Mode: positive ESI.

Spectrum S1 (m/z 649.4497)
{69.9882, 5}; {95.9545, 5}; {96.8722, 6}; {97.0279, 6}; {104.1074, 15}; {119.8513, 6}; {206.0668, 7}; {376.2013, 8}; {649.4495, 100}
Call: Ion formula C32H66NaO11+; adduct and structure open. This ion alone may not settle the call. Retention 6.9 min.

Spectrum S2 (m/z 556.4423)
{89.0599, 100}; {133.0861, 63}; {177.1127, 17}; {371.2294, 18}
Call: [M+NH4]+ of C28H58O9; probably Octaethylene glycol monododecyl ether, CCCCCCCCCCCCOCCOCCOCCOCCOCCOCCOCCOCCO or a near isomer. Retention 6.9 min.
Peak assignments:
- 89.0599: C4H9O2+
- 133.0861: C6H13O3+
- 177.1127: C8H17O4+
- 371.2294: C16H35O9+
Chance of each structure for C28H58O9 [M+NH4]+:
- Octaethylene glycol monododecyl ether, CCCCCCCCCCCCOCCOCCOCCOCCOCCOCCOCCOCCO, p=74%
- none of these, p=26%

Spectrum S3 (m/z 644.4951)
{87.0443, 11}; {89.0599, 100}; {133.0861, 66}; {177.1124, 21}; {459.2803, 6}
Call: C32H70NO11+; most likely C32H66O11 as [M+NH4]+. No structure assigned. Likely class: Organooxygen compounds. Retention 6.9 min.
Peak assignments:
- 87.0443: C4H7O2+
- 89.0599: C4H9O2+
- 133.0861: C6H13O3+
- 177.1124: C8H17O4+
- 459.2803: C20H43O11+
Chance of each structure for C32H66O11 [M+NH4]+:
- CCCCCCCCCCCCOCCOCCOCCOCCOCCOCCOCCOCCOCCOCCO, p=37%
- CC(C)CC(C)CC(CC(C)C)OCCOCCOCCOCCOCCOCCOCCOCCOCCOCCO, p=6%
- CCCCCCCCCCC(C)OCCOCCOCCOCCOCCOCCOCCOCCOCCOCCO (in silico), p=4%
- none of these, p=53%

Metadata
Organism or sample type: Mus musculus
MS platform: Q Exactive
Method: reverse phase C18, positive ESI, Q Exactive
Material: stomach
Extract: methanol-water (1:1)
Title: ABX 3D Mouse Plates 1-16
Tags: 3DMouse
Accession: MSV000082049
